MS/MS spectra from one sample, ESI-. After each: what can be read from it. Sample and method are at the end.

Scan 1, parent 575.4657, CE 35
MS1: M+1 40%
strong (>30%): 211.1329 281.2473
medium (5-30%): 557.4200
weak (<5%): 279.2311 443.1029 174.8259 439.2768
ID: Tentative formulas, best first: C36H63O5- (score 0.73, explains 71%). If right, neutral C36H64O5, [M-H]-. Under C36H63O5-: fragments: 281.2473 C18H33O2-, 211.1329 C12H19O3-. RT = 6.4 min

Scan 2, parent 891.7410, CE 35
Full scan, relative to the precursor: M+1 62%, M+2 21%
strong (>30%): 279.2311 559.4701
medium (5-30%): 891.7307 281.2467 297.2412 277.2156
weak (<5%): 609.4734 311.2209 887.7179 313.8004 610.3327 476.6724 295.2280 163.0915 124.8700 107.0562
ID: Ion formula probably C58H99O6-. RT = 6.3 min.
Peak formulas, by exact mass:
277.2156 C18H29O2-
279.2311 C18H31O2-
281.2467 C18H33O2-
297.2412 C18H33O3-
559.4701 C36H63O4-
891.7307 precursor

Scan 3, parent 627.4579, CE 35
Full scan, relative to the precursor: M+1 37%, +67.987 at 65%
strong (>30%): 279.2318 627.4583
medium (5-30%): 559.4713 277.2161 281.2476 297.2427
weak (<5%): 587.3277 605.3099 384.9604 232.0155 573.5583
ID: Ion formula probably C37H64NaO6-. This ion alone may not settle the call. Estimated probability 0.51. RT = 6.3 min

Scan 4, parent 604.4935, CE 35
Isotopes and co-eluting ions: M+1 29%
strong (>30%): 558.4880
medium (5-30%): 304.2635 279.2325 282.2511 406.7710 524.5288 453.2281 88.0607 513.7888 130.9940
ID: Ion formula probably C37H66NO5-. Estimated probability 0.69. RT = 6.1 min.
Peak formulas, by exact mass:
279.2325 C18H31O2-
304.2635 C20H34NO-
558.4880 C36H64NO3- loss of CH2O2

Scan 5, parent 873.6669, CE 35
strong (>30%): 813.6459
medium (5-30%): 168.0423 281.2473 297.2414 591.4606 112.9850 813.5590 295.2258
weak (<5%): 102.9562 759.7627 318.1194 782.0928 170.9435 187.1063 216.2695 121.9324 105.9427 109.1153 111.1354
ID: Likely the lipid SM 42:2;O3 (C47H93N2O7P, [M+HCOO]-). Estimated probability 0.78. The spectrum may be mixed. RT = 6.4 min.
Peak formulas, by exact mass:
168.0423 C4H11NO4P-
281.2473 C18H33O2-
295.2258 C18H31O3-
297.2414 C18H33O3-
813.6459 C46H90N2O7P- loss of C2H4O2

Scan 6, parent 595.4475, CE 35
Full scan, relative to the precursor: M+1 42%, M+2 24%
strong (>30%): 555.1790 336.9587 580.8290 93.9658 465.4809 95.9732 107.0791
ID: Composition C36H64ClO4-; not identified further. This ion alone may not settle the call. Much of the strong signal is not assigned to this ion. RT = 6.3 min

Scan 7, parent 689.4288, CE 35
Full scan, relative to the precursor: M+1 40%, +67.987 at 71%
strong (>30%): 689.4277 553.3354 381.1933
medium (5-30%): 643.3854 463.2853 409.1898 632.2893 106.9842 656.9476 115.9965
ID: Ion formula probably C37H60F3O8-. This ion alone may not settle the call. Estimated probability 0.62. RT = 6.3 min.
Peak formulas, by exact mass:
643.3854 C35H54F3O7- loss of C2H6O
689.4277 precursor

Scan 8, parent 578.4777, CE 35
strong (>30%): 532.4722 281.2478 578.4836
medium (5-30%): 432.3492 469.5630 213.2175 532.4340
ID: Ion formula probably C35H64NO5-. Estimated probability 0.73. The spectrum may be mixed. RT = 6.0 min.
Peak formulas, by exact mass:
281.2478 C18H33O2-
432.3492 C27H46NO3-
532.4340 C33H58NO4- loss of C2H6O
532.4722 C34H62NO3- loss of CH2O2
578.4836 precursor

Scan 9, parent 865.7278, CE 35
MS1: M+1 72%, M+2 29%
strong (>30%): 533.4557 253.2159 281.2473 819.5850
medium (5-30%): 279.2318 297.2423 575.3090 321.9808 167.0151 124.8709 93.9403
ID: Ion formula probably C56H97O6-. RT = 6.3 min.
Peak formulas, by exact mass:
253.2159 C16H29O2-
279.2318 C18H31O2-
281.2473 C18H33O2-
297.2423 C18H33O3-
533.4557 C34H61O4-

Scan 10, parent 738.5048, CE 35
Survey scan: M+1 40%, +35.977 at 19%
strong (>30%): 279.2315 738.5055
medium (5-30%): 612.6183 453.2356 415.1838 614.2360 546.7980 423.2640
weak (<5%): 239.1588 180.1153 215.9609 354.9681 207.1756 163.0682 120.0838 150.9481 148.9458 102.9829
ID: Tentatively the lipid PE 36:4 (C41H74NO8P, [M-H]-). This scan alone may not settle the call. Estimated probability 0.69. RT = 6.1 min.
Peak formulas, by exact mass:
207.1756 C14H23O-
279.2315 C18H31O2-
415.1838 C20H32O7P-
423.2640 C24H40O4P-
738.5055 precursor

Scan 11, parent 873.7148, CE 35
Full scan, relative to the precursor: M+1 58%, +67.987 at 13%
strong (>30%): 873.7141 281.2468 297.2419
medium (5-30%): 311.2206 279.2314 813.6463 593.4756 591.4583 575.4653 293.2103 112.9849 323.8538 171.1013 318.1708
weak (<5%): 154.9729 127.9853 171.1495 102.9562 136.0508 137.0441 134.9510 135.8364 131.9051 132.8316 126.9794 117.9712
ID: Ion formula probably C54H97O8-. RT = 6.6 min.
Peak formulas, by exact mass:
137.0441 C4H9O5-
171.1013 C9H15O3-
279.2314 C18H31O2-
281.2468 C18H33O2-
293.2103 C18H29O3-
297.2419 C18H33O3-
311.2206 C18H31O4-
575.4653 C36H63O5-
591.4583 C36H63O6-
593.4756 C36H65O6-
873.7141 precursor

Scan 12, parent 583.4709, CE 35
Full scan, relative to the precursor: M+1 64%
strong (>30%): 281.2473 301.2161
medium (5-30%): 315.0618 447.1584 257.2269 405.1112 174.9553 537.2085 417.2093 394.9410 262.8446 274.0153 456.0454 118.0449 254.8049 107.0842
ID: Ion formula probably C38H63O4-. Estimated probability 0.89. RT = 6.5 min.
Peak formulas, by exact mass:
257.2269 C19H29-
281.2473 C18H33O2-
301.2161 C20H29O2-

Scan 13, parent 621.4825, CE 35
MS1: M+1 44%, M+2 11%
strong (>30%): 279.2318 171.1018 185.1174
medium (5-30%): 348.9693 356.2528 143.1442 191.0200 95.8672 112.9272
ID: Tentative formulas, best first: C34H70O7P- (score 0.52, explains 72%). If right, neutral C34H71O7P, [M-H]-. Under C34H70O7P-: main product ions: 279.2318 C18H31O2-, 185.1174 C10H17O3-, 171.1018 C9H15O3-, 143.1442 C9H19O-. RT = 6.1 min

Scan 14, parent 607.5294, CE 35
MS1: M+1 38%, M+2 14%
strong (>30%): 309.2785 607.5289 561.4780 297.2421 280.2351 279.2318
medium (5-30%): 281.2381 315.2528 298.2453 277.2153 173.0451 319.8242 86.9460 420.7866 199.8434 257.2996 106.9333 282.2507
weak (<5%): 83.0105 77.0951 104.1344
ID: Ion formula probably C38H71O5-. Estimated probability 0.62. RT = 6.5 min.
Peak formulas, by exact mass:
173.0451 C7H9O5-
277.2153 C18H29O2-
279.2318 C18H31O2-
297.2421 C18H33O3-
309.2785 C20H37O2-
315.2528 C18H35O4-
607.5289 precursor

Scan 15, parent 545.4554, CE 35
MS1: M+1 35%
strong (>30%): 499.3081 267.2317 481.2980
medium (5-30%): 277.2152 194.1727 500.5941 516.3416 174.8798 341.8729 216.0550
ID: Composition C35H61O4-; not identified further. This ion alone may not settle the call. Much of the strong signal is not assigned to this ion. RT = 6.2 min

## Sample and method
Organism or sample type: Homo sapiens
Mass spectrometer: Obitrap ID-X Tribrid
Method: HILIC, negative ESI, metabolomics
Time: 872 days post-mortem
Decomposition stage: Skeletonised
Clinical group: deceased body donor
Material: tibial bone
Data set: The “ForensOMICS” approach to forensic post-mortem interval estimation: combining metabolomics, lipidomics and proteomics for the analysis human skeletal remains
